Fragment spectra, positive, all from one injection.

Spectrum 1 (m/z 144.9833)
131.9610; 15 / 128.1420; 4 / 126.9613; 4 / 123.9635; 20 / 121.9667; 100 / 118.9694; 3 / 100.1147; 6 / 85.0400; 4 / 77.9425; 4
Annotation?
Reads as inorganic or metal-containing ion. (p = 0.80). It comes off at 366 s.

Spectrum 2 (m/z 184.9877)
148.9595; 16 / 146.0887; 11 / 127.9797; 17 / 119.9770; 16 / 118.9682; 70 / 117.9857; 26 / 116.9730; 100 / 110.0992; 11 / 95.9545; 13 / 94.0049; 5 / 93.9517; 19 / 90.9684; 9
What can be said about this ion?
Reads as inorganic or metal-containing ion. (p = 0.80). It comes off at 363 s.

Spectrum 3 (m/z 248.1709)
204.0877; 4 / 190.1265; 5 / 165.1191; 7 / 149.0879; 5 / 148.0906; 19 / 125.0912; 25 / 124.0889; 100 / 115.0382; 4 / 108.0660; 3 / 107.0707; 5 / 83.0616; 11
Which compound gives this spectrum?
The ion is C12H19N6+. What was isolated is the M+1 isotope of that ion. (p = 0.92). It comes off at 360 s.

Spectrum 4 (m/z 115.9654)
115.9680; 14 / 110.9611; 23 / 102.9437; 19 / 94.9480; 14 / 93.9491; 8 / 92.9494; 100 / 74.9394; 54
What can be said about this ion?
Reads as inorganic or metal-containing ion. (p = 0.80). It comes off at 367 s.

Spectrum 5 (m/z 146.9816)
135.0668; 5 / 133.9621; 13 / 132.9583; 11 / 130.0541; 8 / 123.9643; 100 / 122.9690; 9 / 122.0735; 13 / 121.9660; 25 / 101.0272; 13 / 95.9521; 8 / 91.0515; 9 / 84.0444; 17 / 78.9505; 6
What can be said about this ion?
Reads as inorganic or metal-containing ion. (p = 0.80). It comes off at 366 s.

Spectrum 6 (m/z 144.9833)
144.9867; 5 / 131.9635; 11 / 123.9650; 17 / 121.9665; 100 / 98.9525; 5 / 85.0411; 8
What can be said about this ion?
Reads as inorganic or metal-containing ion. (p = 0.80). It comes off at 360 s.

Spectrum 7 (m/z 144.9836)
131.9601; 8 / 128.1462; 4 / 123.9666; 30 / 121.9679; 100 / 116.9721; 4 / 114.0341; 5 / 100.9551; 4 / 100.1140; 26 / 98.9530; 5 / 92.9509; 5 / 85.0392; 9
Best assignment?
Reads as inorganic or metal-containing ion. (p = 0.80). It comes off at 365 s.

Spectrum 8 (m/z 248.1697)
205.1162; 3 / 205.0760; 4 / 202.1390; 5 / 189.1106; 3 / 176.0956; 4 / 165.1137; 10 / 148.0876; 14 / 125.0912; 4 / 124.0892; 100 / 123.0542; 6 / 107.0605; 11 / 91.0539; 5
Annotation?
Best ion formula, uncertain: C12H19N6+. What was isolated is the M+1 isotope of that ion. (p = 0.65). It comes off at 362 s.

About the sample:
Organism: Mus musculus
Acquired on: maXis
This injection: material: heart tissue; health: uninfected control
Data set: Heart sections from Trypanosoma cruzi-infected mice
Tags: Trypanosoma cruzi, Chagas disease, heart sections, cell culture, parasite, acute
